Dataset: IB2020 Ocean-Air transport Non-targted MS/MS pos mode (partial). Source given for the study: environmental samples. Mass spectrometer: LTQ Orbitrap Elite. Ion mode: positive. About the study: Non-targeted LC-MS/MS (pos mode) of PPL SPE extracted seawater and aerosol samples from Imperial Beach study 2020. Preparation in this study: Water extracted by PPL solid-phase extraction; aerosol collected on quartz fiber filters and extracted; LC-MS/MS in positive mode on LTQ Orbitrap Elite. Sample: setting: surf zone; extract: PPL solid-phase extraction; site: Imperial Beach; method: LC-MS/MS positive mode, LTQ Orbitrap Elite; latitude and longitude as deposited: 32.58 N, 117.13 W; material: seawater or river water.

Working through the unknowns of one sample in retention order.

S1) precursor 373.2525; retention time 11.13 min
> 373.2513, 100 "precursor"
> 357.2200, 8 "C26H29O+ (CH4 lost)"
> 289.1574, 5 "C21H21O+ (C6H12 lost)"
> 261.1265, 4 "C19H17O+ (C8H16 lost)"
> 109.1007, 4 "C8H13+"
> 123.0800, 4 "C8H11O+"
> 221.0954, 4 "C16H13O+ (C11H20 lost)"
> 105.0694, 4 "C8H9+"
> 281.1893, 4 "C20H25O+ (C7H8 lost)"
> 179.1422, 3 "C12H19O+ (C15H14 lost)"
> 207.1164, 3 "C16H15+ (C11H18O lost)"
> 161.1319, 3 "C12H17+"
> 275.1420, 3 "C20H19O+ (C7H14 lost)"
> 358.2279, 3 "C26H30O+•"
> 179.0850, 3 "C14H11+ (C13H22O lost)"
> 137.1319, 3 "C10H17+"
> 95.0850, 3 "C7H11+"
> 263.1424, 3 "C19H19O+ (C8H14 lost)"
> 81.0693, 2 "C6H9+"
> 285.1635, 2
> 121.1007, 2 "C9H13+"
> 109.0642, 2 "C7H9O+"
> 193.1004, 2 "C15H13+ (C12H20O lost)"
> 123.1166, 2 "C9H15+"
> 69.0694, 2 "C5H9+"
> 288.1498, 2 "C21H20O+•"
> 273.1272, 2
> 235.1116, 2 "C17H15O+ (C10H18 lost)"
Identity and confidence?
Ion formula C27H33O+; adduct and structure open. A better scan would help confirm this. (p = 0.90)

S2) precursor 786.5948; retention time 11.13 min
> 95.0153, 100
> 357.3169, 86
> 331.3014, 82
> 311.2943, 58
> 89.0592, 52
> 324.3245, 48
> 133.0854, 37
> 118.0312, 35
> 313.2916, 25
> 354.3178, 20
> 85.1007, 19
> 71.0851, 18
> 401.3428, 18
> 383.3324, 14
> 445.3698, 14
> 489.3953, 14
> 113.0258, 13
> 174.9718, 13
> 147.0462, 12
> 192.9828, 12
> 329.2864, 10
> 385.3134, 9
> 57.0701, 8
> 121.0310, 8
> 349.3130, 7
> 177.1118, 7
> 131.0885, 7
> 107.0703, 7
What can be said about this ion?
Tentative composition C40H84NO13+. A better scan would help confirm this.

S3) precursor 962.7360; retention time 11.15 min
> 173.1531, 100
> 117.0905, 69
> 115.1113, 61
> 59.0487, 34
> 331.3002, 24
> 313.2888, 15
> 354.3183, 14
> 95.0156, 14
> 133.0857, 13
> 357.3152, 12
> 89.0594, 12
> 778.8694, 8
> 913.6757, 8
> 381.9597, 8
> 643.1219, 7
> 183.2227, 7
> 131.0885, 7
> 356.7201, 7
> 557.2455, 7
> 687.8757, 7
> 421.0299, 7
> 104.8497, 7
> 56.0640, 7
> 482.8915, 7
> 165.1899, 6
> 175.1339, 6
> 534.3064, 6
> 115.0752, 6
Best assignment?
Fragments with one fitting formula: 173.1531 C10H21O2+, 133.0857 C6H13O3+, 117.0905 C6H13O2+, 115.1113 C7H15O+, 115.0752 C6H11O2+, 89.0594 C4H9O2+, 59.0487 C3H7O+. No formula scored well. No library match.

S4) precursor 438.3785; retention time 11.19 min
> 133.0853, 100
> 89.0591, 76
> 239.1480, 75 "C10H23O6+ (C13H29N lost)"
> 274.1216, 43
> 191.0357, 30
> 288.1376, 19
> 260.1067, 18
> 177.1115, 17
> 275.1296, 16
> 261.1138, 16
> 316.1683, 16
> 227.2001, 15 "C14H27O2+"
> 151.0958, 11 "C6H15O4+"
> 107.0696, 9 "C4H11O3+"
> 195.1223, 8 "C8H19O5+"
> 207.0309, 8
> 315.1594, 8
> 85.1008, 7 "C6H13+"
> 286.9877, 7
> 217.0519, 7
> 273.1178, 7
> 71.0852, 7 "C5H11+"
> 231.0660, 7
> 219.0665, 6
> 311.0225, 6
> 233.0824, 5
> 297.0074, 5
> 395.1143, 5
What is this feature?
C23H52NO6+; most likely C23H48O6 as [M+NH4]+. No structure assigned. A better scan would help confirm this. (p = 0.70).
Possible structures for C23H48O6 [M+NH4]+ (probability): 2-[2-[2-[2-(2-tridecoxyethoxy)ethoxy]ethoxy]ethoxy]ethanol, CCCCCCCCCCCCCOCCOCCOCCOCCOCCO: 0.24 | CCCCCCCCC(CCCC)OCCOCCOCCOCCOCCO: 0.03 | none of these: 0.73

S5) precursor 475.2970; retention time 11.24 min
> 405.2173, 100 "C23H34O4P+ (C5H10 lost)"
> 335.1393, 100 "C18H24O4P+ (C10H20 lost)"
> 265.0613, 31 "C13H14O4P+"
> 71.0850, 4 "C5H11+"
What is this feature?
Tentative composition C28H44O4P+. Likely class: Organic phosphoric acids and derivatives. (p = 0.85)

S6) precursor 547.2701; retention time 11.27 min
> 547.2681, 100 "precursor"
> 516.2483, 3 "C33H32N4O2+•"
> 519.2737, 3 "C33H35N4O2+ (CO lost)"
> 517.2550, 2
> 515.2422, 2 "C33H31N4O2+ (CH4O lost)"
> 532.2450, 2 "C33H32N4O3+•"
> 504.2486, 1 "C32H32N4O2+•"
> 520.2766, 1
> 487.2500, 1
> 491.2412, 1 "C31H31N4O2+ (C3H4O lost)"
> 488.2581, 1
> 476.2119, 1
> 533.2482, 1
> 505.2535, 1
> 518.2630, 1
Which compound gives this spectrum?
Tentative composition C34H35N4O3+. (p = 0.54).
Possible structures for C34H34N4O3 [M+H]+ (probability): C=CC1=C(C)C2=NC1=CC1=NC(=CC3=C(C)C4=C(O)C5(OC)C(=O)CCC6C(=C5C4=N3)NC(=C2)C6C)C(CC)=C1C: 0.45 | none of these: 0.55

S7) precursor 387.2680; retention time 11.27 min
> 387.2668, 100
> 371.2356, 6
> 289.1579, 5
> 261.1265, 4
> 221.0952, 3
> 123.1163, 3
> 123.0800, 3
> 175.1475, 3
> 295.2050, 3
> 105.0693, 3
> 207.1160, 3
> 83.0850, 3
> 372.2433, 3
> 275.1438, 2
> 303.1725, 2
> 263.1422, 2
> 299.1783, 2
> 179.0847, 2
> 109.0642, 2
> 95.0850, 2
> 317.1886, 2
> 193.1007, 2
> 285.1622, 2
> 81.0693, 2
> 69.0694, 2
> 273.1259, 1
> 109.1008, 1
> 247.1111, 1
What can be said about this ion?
Formula candidates: C28H35O+, score 0.88. Assuming C28H35O+: fragments: 371.2356 C27H31O+, 317.1886 C23H25O+, 303.1725 C22H23O+, 299.1783 C23H23+, 295.2050 C21H27O+, 289.1579 C21H21O+, 285.1622 C22H21+, 273.1259 C20H17O+, 263.1422 C19H19O+, 261.1265 C19H17O+, 247.1111 C18H15O+, 221.0952 C16H13O+, 207.1160 C16H15+, 193.1007 C15H13+, 179.0847 C14H11+, 175.1475 C13H19+, 123.1163 C9H15+, 123.0800 C8H11O+, 109.1008 C8H13+, 109.0642 C7H9O+, 105.0693 C8H9+, 95.0850 C7H11+, 83.0850 C6H11+, 81.0693 C6H9+, 69.0694 C5H9+. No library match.

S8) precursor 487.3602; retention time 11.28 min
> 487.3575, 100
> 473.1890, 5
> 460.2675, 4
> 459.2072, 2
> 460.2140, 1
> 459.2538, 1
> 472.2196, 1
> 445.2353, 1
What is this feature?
Ion formula C25H52NaO7+; adduct and structure open. This ion alone may not settle the call.

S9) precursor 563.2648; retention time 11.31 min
> 535.2686, 100 "C33H35N4O3+ (CO lost)"
> 563.2629, 97 "precursor"
> 503.2420, 56 "C32H31N4O2+ (C2H4O2 lost)"
> 504.2500, 25
> 532.2446, 11 "C33H32N4O3+•"
> 476.2193, 10 "C32H30NO3+ (C2H5N3O lost)"
> 285.2417, 6
> 261.2195, 4
> 95.0849, 4 "C7H11+"
> 109.1005, 4 "C8H13+"
> 492.2119, 4
> 133.1005, 4 "C10H13+"
> 507.2340, 4
> 157.1004, 4
> 531.2339, 3
> 81.0693, 3
> 135.1169, 3
> 121.1003, 3
> 123.1164, 3
> 199.1315, 2
> 500.5917, 2
Which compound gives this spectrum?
Tentative composition C34H35N4O4+. Likely class: Tetrapyrroles and derivatives. A better scan would help confirm this. (p = 0.80).
Possible structures for C34H34N4O4 [M+H]+ (probability): C=CC1=C(C)c2cc3[nH]c(cc4nc(cc5[nH]c(cc1n2)c(C)c5CCC(=O)O)C(CCOC=O)=C4C)c(C)c3C=C: 0.15 | none of these: 0.85

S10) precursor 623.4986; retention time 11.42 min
> 493.4340, 100 "C30H57N2O3+ (C6H10O3 lost)"
> 338.3038, 72 "C21H40NO2+"
> 278.2829, 37 "C19H36N+"
> 581.4857, 23 "C34H65N2O5+ (C2H2O lost)"
> 337.3197, 19 "C21H41N2O+"
> 341.3148, 15 "C20H41N2O2+"
> 383.3255, 10 "C22H43N2O3+"
> 511.4414, 9
> 84.0802, 6 "C5H10N+"
> 367.2928, 5 "C21H39N2O3+"
> 475.4230, 5 "C30H55N2O2+ (C6H12O4 lost)"
> 153.1267, 5 "C10H17O+"
> 489.4405, 4
> 296.2944, 3
> 295.3096, 3
> 173.0918, 3
> 115.0867, 2
> 71.0852, 2
Identity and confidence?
Tentative composition C36H67N2O6+. (p = 0.51)

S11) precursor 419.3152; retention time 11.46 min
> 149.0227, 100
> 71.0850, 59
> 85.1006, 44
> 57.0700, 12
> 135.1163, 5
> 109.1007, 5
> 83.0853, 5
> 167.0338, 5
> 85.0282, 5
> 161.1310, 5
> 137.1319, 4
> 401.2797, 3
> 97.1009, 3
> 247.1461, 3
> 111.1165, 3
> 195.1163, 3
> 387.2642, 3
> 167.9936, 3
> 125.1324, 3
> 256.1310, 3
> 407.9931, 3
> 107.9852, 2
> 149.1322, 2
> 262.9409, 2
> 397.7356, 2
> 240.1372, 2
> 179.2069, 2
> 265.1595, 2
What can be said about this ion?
Formula candidates: C26H43O4+, score 0.88. Assuming C26H43O4+: fragments: 167.0338 C8H7O4+, 161.1310 C12H17+, 149.0227 C8H5O3+, 137.1319 C10H17+, 135.1163 C10H15+, 109.1007 C8H13+, 85.1006 C6H13+, 85.0282 C4H5O2+, 83.0853 C6H11+, 71.0850 C5H11+, 57.0700 C4H9+. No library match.

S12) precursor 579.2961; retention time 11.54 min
> 564.2706, 100 "C34H36N4O4+•"
> 579.2945, 36 "precursor"
> 565.2737, 12
> 422.2444, 4
> 547.2680, 4
> 508.2815, 3
> 536.2756, 3
> 421.2363, 3
> 504.2489, 2
What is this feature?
C35H39N4O4+; most likely C35H38N4O4 as [M+H]+. No structure assigned. (p = 0.73).
Possible structures for C35H38N4O4 [M+H]+ (probability): CCC1=C(C)C2=NC1=CC1=C(C)C3=C(O)CC(=C4NC(=C(C)C5=NC(=C2)C(C(C)=O)=C5C)C(C)C4CCC(=O)OC)C3=N1: 0.14 | CCC(O)=C1C2=NC(=C1C)C=C1NC(=C3CC(=O)C4=C(C)C(=CC5=NC(=C2)C(C)=C5CC)N=C34)C(CCC(=O)OC)C1C: 0.09 | none of these: 0.77

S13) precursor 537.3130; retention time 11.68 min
> 467.2326, 100 "C28H36O4P+ (C5H10 lost)"
> 397.1547, 77 "C23H26O4P+ (C10H20 lost)"
> 537.3105, 45 "precursor"
> 468.2359, 35
> 327.0768, 32 "C18H16O4P+"
> 398.1581, 21
> 71.0850, 8 "C5H11+"
> 328.0802, 7
> 469.2388, 4
Annotation?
Tentatively tris[4-(2-methylbutan-2-yl)phenyl] phosphate, CCC(C)(C)c1ccc(OP(=O)(Oc2ccc(C(C)(C)CC)cc2)Oc2ccc(C(C)(C)CC)cc2)cc1 or a related isomer (C33H45O4P, [M+H]+). (p = 0.50).
Possible structures for C33H45O4P [M+H]+ (probability): tris[4-(2-methylbutan-2-yl)phenyl] phosphate, CCC(C)(C)c1ccc(OP(=O)(Oc2ccc(C(C)(C)CC)cc2)Oc2ccc(C(C)(C)CC)cc2)cc1: 0.42 | tris[2-(2-methylbutan-2-yl)phenyl] phosphate, CCC(C)(C)c1ccccc1OP(=O)(Oc1ccccc1C(C)(C)CC)Oc1ccccc1C(C)(C)CC: 0.10 | none of these: 0.48

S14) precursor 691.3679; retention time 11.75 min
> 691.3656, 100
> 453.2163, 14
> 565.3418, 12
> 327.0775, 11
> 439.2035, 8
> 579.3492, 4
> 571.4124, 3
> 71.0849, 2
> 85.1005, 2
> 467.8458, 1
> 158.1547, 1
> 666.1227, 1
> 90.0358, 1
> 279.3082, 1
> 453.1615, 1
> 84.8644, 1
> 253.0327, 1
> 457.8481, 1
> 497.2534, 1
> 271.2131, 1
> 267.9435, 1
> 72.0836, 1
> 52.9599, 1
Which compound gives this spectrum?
Fragments with one fitting formula: 85.1005 C6H13+, 71.0849 C5H11+. No formula scored well. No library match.

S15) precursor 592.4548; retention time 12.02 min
> 592.4524, 100 "precursor"
> 334.2339, 64 "C18H33NNaO3+"
> 335.2373, 11
Which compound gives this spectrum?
C33H63NNaO6+; most likely C33H63NO6 as [M+Na]+. No structure assigned. Likely class: Carboxylic acids and derivatives. (p = 0.90).
Possible structures for C33H63NO6 [M+Na]+ (probability): CC(C)CCCCCCCCCCC(CC(=O)NCC(=O)O)OC(=O)CC(O)CCCCCCCCCC(C)C (in silico): 0.12 | COC(=O)CNC(=O)CC(CCCCCCCCCC(C)C)OC(=O)CC(O)CCCCCCCCCC(C)C (in silico): 0.05 | none of these: 0.83

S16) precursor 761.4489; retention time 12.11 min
> 535.4312, 100 "C31H60NaO5+"
> 325.2337, 43 "C17H34NaO4+"
> 399.1925, 16
> 385.1770, 15
> 285.2414, 8 "C17H33O3+"
> 249.0029, 5 "C6H10NaO7S+"
> 230.9922, 5
> 307.2231, 5 "C17H32NaO3+"
> 341.0518, 3
> 551.2458, 3
> 149.0208, 2
> 536.4354, 2
Best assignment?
A weak lead: SQDG 28:0, C37H70O12S, [M+Na]+. (p = 0.58)

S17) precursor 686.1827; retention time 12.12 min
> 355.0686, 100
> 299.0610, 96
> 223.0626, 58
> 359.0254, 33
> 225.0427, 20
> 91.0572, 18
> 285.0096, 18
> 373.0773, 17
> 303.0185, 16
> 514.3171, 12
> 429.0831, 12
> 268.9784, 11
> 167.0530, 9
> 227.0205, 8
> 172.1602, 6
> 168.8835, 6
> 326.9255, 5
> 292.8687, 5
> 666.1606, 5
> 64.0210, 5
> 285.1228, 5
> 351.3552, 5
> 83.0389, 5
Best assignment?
Reads as siloxane background ion. (p = 0.95)

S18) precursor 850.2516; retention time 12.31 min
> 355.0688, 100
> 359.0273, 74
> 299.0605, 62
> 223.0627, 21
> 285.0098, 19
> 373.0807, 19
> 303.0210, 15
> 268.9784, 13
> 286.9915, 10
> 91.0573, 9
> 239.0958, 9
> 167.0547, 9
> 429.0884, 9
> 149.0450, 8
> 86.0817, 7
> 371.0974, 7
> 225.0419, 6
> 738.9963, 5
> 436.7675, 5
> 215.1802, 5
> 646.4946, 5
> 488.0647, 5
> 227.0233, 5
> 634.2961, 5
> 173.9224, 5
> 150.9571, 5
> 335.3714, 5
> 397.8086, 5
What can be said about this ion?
Reads as siloxane background ion. (p = 0.95)

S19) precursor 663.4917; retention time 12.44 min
> 663.4899, 100 "precursor"
> 421.2659, 37 "C21H38N2NaO5+"
> 576.4581, 29
> 128.0313, 9 "C3H7NNaO3+"
> 645.4788, 8 "C36H66N2NaO6+ (H2O lost)"
> 422.2691, 6
> 577.4621, 5
> 334.2347, 4
> 558.4479, 4
> 435.2831, 4
> 403.2552, 3 "C21H36N2NaO4+"
> 530.4514, 2 "C32H61NNaO3+ (C4H7NO4 lost)"
> 495.2624, 2
> 646.4753, 2
> 601.4838, 2
> 551.3229, 1
> 531.4492, 1
What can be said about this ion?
Tentatively Topostin D (D640), CCCCCCCCCCCCCC(CC(=O)NCC(=O)NC(CO)C(=O)O)OC(=O)CCCCCCCCCCCC(C)C or a related isomer (C36H68N2O7, [M+Na]+). Likely class: Carboxylic acids and derivatives. (p = 0.53).
Possible structures for C36H68N2O7 [M+Na]+ (probability): CC(C)CCCCCCCCCCCC(=O)OC(CCCCCCCCCCC(C)C)CC(=O)NCC(=O)NC(CO)C(=O)O: 0.30 | Topostin D (D640), CCCCCCCCCCCCCC(CC(=O)NCC(=O)NC(CO)C(=O)O)OC(=O)CCCCCCCCCCCC(C)C: 0.11 | NAGlySer 15:0/16:0, CCCCCCCCCCCCCCC(=O)OC(CCCCCCCC)CCCCCCC(=O)NCC(=O)NC(CO)C(=O)O: 0.04 | CC(C)CCCCCCCCCCCC(CC(=O)NCC(=O)NC(CO)C(=O)O)OC(=O)CCCCCCCCCCC(C)C (in silico): 0.03 | none of these: 0.52
